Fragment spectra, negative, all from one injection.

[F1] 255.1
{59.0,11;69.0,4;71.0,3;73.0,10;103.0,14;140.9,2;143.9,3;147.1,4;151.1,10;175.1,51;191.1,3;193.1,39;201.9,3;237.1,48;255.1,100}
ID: Composition C13H19O5-; not identified further.

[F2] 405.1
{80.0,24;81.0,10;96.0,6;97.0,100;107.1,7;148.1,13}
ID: Likely formula C16H22O10S ([M-H]-, ion C16H21O10S-).

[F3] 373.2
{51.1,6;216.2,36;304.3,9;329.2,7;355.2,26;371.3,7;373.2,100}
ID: Likely formula C21H26O6 ([M-H]-, ion C21H25O6-). A better scan would help confirm this. Estimated probability 0.92.
Chance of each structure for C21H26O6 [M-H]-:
  0.36 CC(=CCc1c(O)c(C)c2c(c1O)C(=O)OC2)CCC=C(C)CCC(=O)O
  0.03 COc1c(C)c2c(c(O)c1CC=C(C)C1CCCCC1C(=O)O)C(=O)OC2
  0.03 CCC(C(=O)O)C1CCCC1=CCc1c(O)c2c(c(C)c1OC)COC2=O
  0.58 something else

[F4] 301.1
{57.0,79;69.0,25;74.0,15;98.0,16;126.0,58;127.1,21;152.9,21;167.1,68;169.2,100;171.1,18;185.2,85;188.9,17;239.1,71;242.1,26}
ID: [M-H]- of C14H22O7; best candidate, uncertain: 3-hydroxy-4-octyl-5-oxooxolane-2,3-dicarboxylic acid, CCCCCCCCC1C(=O)OC(C(=O)O)C1(O)C(=O)O. Likely class: Carboxylic acids and derivatives. Estimated probability 0.56.
Chance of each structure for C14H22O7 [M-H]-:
  0.56 3-hydroxy-4-octyl-5-oxooxolane-2,3-dicarboxylic acid, CCCCCCCCC1C(=O)OC(C(=O)O)C1(O)C(=O)O
  0.44 something else

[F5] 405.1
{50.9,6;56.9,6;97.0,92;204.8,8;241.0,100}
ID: Best ion formula, uncertain: C16H21O10S-. Estimated probability 0.71.

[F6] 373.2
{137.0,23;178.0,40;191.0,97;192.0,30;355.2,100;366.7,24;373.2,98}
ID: Likely formula C21H26O6 ([M-H]-, ion C21H25O6-).

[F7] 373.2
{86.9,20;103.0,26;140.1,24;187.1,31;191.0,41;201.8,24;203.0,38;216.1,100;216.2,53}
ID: Composition C21H25O6-; not identified further. A better scan would help confirm this.

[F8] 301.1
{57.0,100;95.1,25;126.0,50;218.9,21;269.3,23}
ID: Composition C14H21O7-; not identified further. A better scan would help confirm this.
